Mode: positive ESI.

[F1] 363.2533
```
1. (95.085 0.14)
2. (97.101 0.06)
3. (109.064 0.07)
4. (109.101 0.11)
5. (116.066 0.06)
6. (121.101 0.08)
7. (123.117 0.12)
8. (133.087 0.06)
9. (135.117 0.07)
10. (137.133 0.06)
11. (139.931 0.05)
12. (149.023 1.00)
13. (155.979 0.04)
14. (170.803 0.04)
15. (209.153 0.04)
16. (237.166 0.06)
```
C22H35O4+; most likely C22H34O4 as [M+H]+. No structure assigned. tR 25.7 min.
Peaks: 209.153 C13H21O2+; 149.023 C8H5O3+; 137.133 C10H17+; 135.117 C10H15+; 123.117 C9H15+; 121.101 C9H13+; 109.101 C8H13+; 109.064 C7H9O+; 97.101 C7H13+; 95.085 C7H11+

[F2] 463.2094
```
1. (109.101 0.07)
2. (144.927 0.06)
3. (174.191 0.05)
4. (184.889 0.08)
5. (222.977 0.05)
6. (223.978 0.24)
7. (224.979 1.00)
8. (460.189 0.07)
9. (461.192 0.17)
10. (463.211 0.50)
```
Low-mass fragments fit 109.101 C8H13+. No confident formula. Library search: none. tR 25.7 min.

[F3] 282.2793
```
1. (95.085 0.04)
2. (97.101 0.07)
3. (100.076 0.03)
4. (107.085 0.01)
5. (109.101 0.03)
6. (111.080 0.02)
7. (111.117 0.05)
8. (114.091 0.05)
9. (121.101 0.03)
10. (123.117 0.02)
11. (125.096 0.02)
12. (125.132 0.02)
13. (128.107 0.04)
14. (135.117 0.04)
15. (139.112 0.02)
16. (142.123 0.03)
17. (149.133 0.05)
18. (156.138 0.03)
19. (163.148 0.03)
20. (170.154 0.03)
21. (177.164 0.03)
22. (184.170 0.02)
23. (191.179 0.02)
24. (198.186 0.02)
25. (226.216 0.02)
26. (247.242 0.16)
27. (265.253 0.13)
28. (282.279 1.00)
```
A weak lead: FA 18:1 amide, C18H35NO, [M+H]+. tR 25.7 min.
Peaks: 282.279 C18H36NO+ precursor; 265.253 C18H33O+ (loss of NH3); 247.242 C18H31+ (loss of H2O + NH3); 226.216 C14H28NO+ (loss of C4H8); 198.186 C12H24NO+ (loss of C6H12); 184.170 C11H22NO+ (loss of C7H14); 170.154 C10H20NO+; 156.138 C9H18NO+; 149.133 C11H17+; 142.123 C8H16NO+; 139.112 C9H15O+; 135.117 C10H15+; 128.107 C7H14NO+; 125.132 C9H17+; 125.096 C8H13O+; 123.117 C9H15+; 121.101 C9H13+; 114.091 C6H12NO+; 111.117 C8H15+; 111.080 C7H11O+; 109.101 C8H13+; 107.085 C8H11+; 100.076 C5H10NO+; 97.101 C7H13+; 95.085 C7H11+

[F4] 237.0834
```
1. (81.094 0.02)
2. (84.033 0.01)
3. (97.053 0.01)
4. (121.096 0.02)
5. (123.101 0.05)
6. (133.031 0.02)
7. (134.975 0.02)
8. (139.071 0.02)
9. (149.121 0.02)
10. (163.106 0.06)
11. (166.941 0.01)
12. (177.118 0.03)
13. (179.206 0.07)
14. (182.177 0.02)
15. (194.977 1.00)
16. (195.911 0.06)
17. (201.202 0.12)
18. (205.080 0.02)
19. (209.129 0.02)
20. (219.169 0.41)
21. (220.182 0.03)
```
Probably not a sample metabolite as such: calcium adduct ion, CaC8H21O3S+. A better scan would help confirm this. tR 25.8 min.

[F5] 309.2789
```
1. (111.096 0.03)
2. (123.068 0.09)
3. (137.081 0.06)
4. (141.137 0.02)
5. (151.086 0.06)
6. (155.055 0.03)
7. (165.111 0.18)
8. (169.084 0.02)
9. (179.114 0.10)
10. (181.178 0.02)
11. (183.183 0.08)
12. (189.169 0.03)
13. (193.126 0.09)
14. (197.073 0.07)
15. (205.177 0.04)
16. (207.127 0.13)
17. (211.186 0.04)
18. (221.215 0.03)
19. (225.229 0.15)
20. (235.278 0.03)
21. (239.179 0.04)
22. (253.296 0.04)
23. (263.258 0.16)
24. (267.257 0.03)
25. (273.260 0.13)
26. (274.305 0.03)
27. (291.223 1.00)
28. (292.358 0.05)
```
The ion is C20H37O2+. A better scan would help confirm this. Much of the strong signal is not assigned to this ion. tR 25.8 min.

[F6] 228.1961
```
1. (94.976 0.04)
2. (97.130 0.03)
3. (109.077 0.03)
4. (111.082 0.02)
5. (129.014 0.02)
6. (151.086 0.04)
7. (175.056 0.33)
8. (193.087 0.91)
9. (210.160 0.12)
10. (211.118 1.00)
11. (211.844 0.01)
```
Best ion formula, uncertain: C13H26NO2+. A better scan would help confirm this. Much of the strong signal is not assigned to this ion. tR 25.9 min.

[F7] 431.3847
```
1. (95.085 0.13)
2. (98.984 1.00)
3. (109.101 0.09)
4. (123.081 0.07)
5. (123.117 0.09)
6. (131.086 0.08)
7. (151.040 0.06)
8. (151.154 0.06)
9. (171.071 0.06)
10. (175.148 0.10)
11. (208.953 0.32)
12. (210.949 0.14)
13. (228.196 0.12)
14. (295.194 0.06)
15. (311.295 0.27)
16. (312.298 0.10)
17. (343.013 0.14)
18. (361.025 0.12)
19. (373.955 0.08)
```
Low-mass fragments fit 131.086 C10H11+, 123.117 C9H15+, 123.081 C8H11O+, 109.101 C8H13+, 95.085 C7H11+. No confident formula. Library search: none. tR 26.0 min.

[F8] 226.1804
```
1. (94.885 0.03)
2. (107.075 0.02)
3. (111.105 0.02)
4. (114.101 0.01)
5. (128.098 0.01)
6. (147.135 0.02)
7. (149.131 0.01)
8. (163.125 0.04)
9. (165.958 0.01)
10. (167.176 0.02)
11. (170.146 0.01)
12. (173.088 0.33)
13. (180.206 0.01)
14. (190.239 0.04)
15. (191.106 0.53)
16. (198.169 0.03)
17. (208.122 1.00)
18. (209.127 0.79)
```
The ion is C13H24NO2+. A better scan would help confirm this. Much of the strong signal is not assigned to this ion. tR 26.0 min.

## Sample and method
Sample origin: Homo sapiens
Mass spectrometer: LTQ Orbitrap Velos
Preparation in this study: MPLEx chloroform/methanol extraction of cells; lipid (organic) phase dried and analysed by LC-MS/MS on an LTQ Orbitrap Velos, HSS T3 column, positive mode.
Time: 24 h
Material: primary lung fibroblasts
Treatment: icMERS-CoV infection
Method: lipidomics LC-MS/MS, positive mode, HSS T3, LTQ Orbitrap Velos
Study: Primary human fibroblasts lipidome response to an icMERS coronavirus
